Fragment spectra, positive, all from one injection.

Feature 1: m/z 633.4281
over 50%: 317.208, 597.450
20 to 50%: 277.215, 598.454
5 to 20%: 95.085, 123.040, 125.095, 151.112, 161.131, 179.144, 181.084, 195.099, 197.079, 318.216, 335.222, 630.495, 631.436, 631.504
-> Neutral losses: HCl to 597.450. By mass alone: 151.112 C10H15O+, 95.085 C7H11+. Formula: undetermined. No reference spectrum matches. Elutes at 10.0 min.

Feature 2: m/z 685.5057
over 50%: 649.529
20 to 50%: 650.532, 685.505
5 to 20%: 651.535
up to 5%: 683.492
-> Reads as inorganic or metal-containing ion. Elutes at 10.2 min.

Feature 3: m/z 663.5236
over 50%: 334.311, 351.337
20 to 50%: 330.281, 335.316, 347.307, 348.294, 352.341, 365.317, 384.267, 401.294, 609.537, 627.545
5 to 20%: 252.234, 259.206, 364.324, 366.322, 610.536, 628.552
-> Neutral losses: HCl to 627.545. Formula: undetermined. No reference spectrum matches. Elutes at 10.2 min.

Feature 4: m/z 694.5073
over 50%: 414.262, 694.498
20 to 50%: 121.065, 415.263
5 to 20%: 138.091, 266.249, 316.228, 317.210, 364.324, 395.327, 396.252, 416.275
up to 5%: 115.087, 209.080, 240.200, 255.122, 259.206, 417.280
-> By mass alone: 138.091 C8H12NO+, 121.065 C8H9O+. Formula: undetermined. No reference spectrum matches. Elutes at 10.3 min.

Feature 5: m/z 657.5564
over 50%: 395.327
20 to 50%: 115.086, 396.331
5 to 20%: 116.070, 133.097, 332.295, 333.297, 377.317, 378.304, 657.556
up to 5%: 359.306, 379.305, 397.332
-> By mass alone: 133.097 C5H13N2O2+, 116.070 C5H10NO2+, 115.086 C5H11N2O+. Formula: undetermined. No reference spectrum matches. Elutes at 10.3 min.

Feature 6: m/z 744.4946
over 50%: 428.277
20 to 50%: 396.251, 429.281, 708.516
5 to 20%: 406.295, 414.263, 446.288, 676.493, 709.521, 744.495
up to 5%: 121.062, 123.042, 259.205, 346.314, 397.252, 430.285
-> Tentative composition C41H72NNaO7P+. This ion alone may not settle the call. Elutes at 10.6 min.
Annotated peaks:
m/z 406.295 C24H40NO4+
m/z 744.495 C41H72NNaO7P+ (precursor)

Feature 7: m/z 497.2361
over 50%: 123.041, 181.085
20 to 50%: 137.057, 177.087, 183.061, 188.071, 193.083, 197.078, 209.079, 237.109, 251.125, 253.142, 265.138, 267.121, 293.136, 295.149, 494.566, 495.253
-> Ion C23H38NaO10+, likely [M+Na]+ of C23H38O10; structure open. This scan alone may not settle the call. Elutes at 10.6 min.
Annotated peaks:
m/z 123.041 C5H8NaO2+
m/z 137.057 C6H10NaO2+
m/z 181.085 C10H13O3+
m/z 193.083 C9H14NaO3+
m/z 197.078 C8H14NaO4+
m/z 237.109 C11H18NaO4+
m/z 251.125 C12H20NaO4+
m/z 253.142 C14H21O4+
m/z 267.121 C14H19O5+
m/z 293.136 C14H22NaO5+

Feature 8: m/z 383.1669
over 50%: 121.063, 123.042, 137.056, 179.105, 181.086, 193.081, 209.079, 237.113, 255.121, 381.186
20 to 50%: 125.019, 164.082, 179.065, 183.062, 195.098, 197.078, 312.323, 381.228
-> Ion C17H28NaO8+, likely [M+Na]+ of C17H28O8; structure open. Elutes at 10.7 min.

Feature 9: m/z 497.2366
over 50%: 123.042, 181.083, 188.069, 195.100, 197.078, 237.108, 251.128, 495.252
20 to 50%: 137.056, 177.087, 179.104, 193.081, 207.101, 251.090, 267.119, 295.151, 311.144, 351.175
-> Ion C23H38NaO10+, likely [M+Na]+ of C23H38O10; structure open. This scan alone may not settle the call. Elutes at 10.8 min.
Annotated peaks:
m/z 123.042 C5H8NaO2+
m/z 179.104 C9H16NaO2+
m/z 181.083 C8H14NaO3+
m/z 197.078 C8H14NaO4+
m/z 207.101 C12H15O3+
m/z 251.090 C11H16NaO5+
m/z 251.128 C14H19O4+
m/z 267.119 C12H20NaO5+
m/z 295.151 C14H24NaO5+

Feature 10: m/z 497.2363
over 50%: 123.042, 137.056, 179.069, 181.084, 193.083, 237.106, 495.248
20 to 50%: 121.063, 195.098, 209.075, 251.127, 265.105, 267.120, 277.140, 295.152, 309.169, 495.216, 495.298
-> Ion C23H38NaO10+, likely [M+Na]+ of C23H38O10; structure open. This scan alone may not settle the call. Elutes at 10.8 min.
Annotated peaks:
m/z 123.042 C5H8NaO2+
m/z 179.069 C10H11O3+
m/z 181.084 C8H14NaO3+
m/z 193.083 C9H14NaO3+
m/z 195.098 C9H16NaO3+
m/z 251.127 C14H19O4+
m/z 265.105 C12H18NaO5+
m/z 267.120 C12H20NaO5+
m/z 277.140 C14H22NaO4+
m/z 295.152 C14H24NaO5+
m/z 309.169 C17H25O5+ (C6H13NaO5 lost)

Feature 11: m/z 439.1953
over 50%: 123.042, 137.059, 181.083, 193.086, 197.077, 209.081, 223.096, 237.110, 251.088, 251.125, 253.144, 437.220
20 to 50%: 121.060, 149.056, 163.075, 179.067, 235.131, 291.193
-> Formula candidates: C19H33N2NaO6P+, score 0.08. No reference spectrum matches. Elutes at 10.8 min.

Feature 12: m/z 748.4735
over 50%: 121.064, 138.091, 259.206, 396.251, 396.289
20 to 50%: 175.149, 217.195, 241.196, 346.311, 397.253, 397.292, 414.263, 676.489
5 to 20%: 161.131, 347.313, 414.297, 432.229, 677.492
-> By mass alone: 138.091 C8H12NO+. Formula: undetermined. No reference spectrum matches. Elutes at 10.8 min.

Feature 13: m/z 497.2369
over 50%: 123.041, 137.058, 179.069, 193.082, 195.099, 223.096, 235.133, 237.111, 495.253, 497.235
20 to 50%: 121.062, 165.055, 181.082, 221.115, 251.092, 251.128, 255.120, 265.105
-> Ion C23H38NaO10+, likely [M+Na]+ of C23H38O10; structure open. This scan alone may not settle the call. Elutes at 10.9 min.
Annotated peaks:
m/z 121.062 C6H10NaO+
m/z 123.041 C5H8NaO2+
m/z 137.058 C6H10NaO2+
m/z 165.055 C9H9O3+
m/z 179.069 C10H11O3+
m/z 193.082 C9H14NaO3+
m/z 195.099 C9H16NaO3+
m/z 221.115 C11H18NaO3+
m/z 223.096 C12H15O4+
m/z 235.133 C14H19O3+
m/z 237.111 C13H17O4+
m/z 251.092 C13H15O5+
m/z 251.128 C14H19O4+
m/z 255.120 C11H20NaO5+
m/z 265.105 C12H18NaO5+
m/z 497.235 C23H38NaO10+ (precursor)

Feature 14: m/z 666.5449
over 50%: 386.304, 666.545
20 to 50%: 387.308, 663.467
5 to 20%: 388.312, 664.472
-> Tentative composition C41H73NNaO4+. This ion alone may not settle the call. Elutes at 11.0 min.
Annotated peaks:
m/z 386.304 C25H40NO2+
m/z 666.545 C41H73NNaO4+ (precursor)

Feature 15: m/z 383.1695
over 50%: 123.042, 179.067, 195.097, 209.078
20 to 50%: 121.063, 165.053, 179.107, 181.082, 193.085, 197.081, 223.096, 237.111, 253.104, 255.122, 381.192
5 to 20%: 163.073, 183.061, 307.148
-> Ion C17H28NaO8+, likely [M+Na]+ of C17H28O8; structure open. Elutes at 11.2 min.
Annotated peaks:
m/z 121.063 C6H10NaO+
m/z 123.042 C5H8NaO2+
m/z 163.073 C8H12NaO2+
m/z 165.053 C7H10NaO3+
m/z 179.067 C8H12NaO3+
m/z 179.107 C11H15O2+
m/z 193.085 C11H13O3+ (C6H15NaO5 lost)
m/z 197.081 C10H13O4+ (C7H15NaO4 lost)
m/z 209.078 C9H14NaO4+ (C8H14O4 lost)
m/z 223.096 C12H15O4+ (C5H13NaO4 lost)
m/z 237.111 C13H17O4+ (C4H11NaO4 lost)
m/z 253.104 C11H18NaO5+ (C6H10O3 lost)
m/z 255.122 C13H19O5+ (C4H9NaO3 lost)

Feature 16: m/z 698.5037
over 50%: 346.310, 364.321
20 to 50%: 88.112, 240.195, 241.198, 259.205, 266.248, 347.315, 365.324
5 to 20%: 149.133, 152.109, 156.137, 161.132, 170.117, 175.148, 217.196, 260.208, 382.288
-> By mass alone: 170.117 C9H16NO2+, 161.132 C12H17+, 88.112 C5H14N+. Formula: undetermined. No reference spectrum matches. Elutes at 11.4 min.

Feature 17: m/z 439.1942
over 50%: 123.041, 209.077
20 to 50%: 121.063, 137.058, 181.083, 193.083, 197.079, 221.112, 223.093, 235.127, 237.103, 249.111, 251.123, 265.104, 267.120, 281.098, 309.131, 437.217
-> Formula: undetermined. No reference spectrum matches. Elutes at 11.4 min.

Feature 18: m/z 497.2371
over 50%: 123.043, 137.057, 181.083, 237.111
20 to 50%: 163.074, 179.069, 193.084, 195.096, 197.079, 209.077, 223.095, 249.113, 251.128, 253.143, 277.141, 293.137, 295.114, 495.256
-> Tentative composition C23H38NaO10+. Elutes at 11.5 min.
Annotated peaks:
m/z 123.043 C7H7O2+
m/z 137.057 C6H10NaO2+
m/z 163.074 C10H11O2+
m/z 181.083 C8H14NaO3+
m/z 193.084 C9H14NaO3+
m/z 223.095 C12H15O4+
m/z 237.111 C13H17O4+
m/z 249.113 C14H17O4+
m/z 251.128 C14H19O4+
m/z 253.143 C14H21O4+
m/z 277.141 C14H22NaO4+
m/z 295.114 C13H20NaO6+

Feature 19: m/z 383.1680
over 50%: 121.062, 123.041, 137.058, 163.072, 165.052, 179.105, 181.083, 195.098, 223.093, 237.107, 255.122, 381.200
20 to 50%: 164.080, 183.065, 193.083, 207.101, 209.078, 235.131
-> Tentative composition C17H28NaO8+. Elutes at 11.7 min.
Annotated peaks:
m/z 121.062 C6H10NaO+
m/z 123.041 C5H8NaO2+
m/z 137.058 C6H10NaO2+
m/z 163.072 C8H12NaO2+
m/z 165.052 C7H10NaO3+
m/z 181.083 C8H14NaO3+
m/z 183.065 C9H11O4+
m/z 193.083 C9H14NaO3+ (C8H14O5 lost)
m/z 207.101 C12H15O3+ (C5H13NaO5 lost)
m/z 209.078 C9H14NaO4+ (C8H14O4 lost)
m/z 223.093 C10H16NaO4+ (C7H12O4 lost)
m/z 235.131 C12H20NaO3+ (C5H8O5 lost)
m/z 255.122 C13H19O5+ (C4H9NaO3 lost)

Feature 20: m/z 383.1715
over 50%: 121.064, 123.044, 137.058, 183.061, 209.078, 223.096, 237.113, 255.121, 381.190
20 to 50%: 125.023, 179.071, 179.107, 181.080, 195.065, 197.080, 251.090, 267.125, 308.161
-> Neutral losses: C6H10O4 to 237.113. By mass alone: 123.044 C7H7O2+. Formula: undetermined. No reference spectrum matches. Elutes at 11.8 min.

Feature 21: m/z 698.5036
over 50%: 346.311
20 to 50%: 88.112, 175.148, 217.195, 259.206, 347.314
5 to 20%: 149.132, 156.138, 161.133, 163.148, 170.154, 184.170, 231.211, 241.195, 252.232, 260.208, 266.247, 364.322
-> By mass alone: 170.154 C10H20NO+, 163.148 C12H19+, 156.138 C9H18NO+, 149.132 C11H17+, 88.112 C5H14N+. Formula: undetermined. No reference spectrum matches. Elutes at 11.9 min.

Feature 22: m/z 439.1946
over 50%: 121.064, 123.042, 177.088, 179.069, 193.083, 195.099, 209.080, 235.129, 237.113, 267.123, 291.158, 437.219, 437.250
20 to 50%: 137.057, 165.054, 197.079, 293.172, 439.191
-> By mass alone: 121.064 C8H9O+. Formula: undetermined. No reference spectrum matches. Elutes at 12.0 min.

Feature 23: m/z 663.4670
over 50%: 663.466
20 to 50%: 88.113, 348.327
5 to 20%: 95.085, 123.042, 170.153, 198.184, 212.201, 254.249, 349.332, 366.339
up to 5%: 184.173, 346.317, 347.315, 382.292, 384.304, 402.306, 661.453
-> By mass alone: 95.085 C7H11+, 88.113 C5H14N+. Formula: undetermined. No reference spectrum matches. Elutes at 12.0 min.

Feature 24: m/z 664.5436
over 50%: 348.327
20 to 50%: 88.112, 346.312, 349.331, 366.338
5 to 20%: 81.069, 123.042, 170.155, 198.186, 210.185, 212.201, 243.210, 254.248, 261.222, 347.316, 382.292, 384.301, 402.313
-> By mass alone: 88.112 C5H14N+, 81.069 C6H9+. Formula: undetermined. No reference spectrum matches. Elutes at 12.0 min.

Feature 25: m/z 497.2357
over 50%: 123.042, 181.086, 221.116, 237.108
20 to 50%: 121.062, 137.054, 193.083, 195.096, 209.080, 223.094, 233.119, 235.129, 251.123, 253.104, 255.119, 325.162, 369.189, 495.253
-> Tentative composition C23H38NaO10+. Elutes at 12.1 min.
Annotated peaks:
m/z 121.062 C6H10NaO+
m/z 123.042 C5H8NaO2+
m/z 181.086 C10H13O3+
m/z 193.083 C9H14NaO3+
m/z 209.080 C11H13O4+
m/z 223.094 C10H16NaO4+
m/z 235.129 C12H20NaO3+
m/z 237.108 C11H18NaO4+
m/z 253.104 C11H18NaO5+
m/z 255.119 C11H20NaO5+
m/z 325.162 C15H26NaO6+ (C8H12O4 lost)

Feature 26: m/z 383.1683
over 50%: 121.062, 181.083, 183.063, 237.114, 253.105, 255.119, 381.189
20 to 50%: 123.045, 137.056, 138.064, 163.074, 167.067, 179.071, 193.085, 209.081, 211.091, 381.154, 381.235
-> Ion C17H28NaO8+, likely [M+Na]+ of C17H28O8; structure open. This scan alone may not settle the call. Elutes at 12.3 min.
Annotated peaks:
m/z 121.062 C6H10NaO+
m/z 137.056 C6H10NaO2+
m/z 167.067 C7H12NaO3+
m/z 179.071 C10H11O3+
m/z 181.083 C8H14NaO3+
m/z 183.063 C7H12NaO4+
m/z 193.085 C11H13O3+ (C6H15NaO5 lost)
m/z 209.081 C11H13O4+ (C6H15NaO4 lost)
m/z 253.105 C11H18NaO5+ (C6H10O3 lost)
m/z 255.119 C11H20NaO5+ (C6H8O3 lost)

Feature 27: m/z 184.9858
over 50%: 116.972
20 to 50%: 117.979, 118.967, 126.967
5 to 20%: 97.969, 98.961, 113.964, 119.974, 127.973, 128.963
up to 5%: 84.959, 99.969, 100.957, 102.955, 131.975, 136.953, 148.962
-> Reads as inorganic or metal-containing ion. Elutes at 12.4 min.

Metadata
MS platform: maXis
Method: LC-MS/MS positive mode, maXis Q-ToF
Material: synthetic N-acyl amide mixture from C18:2 fatty acid
Run type: standard
Project: Synthetic mixtures of acyl amides
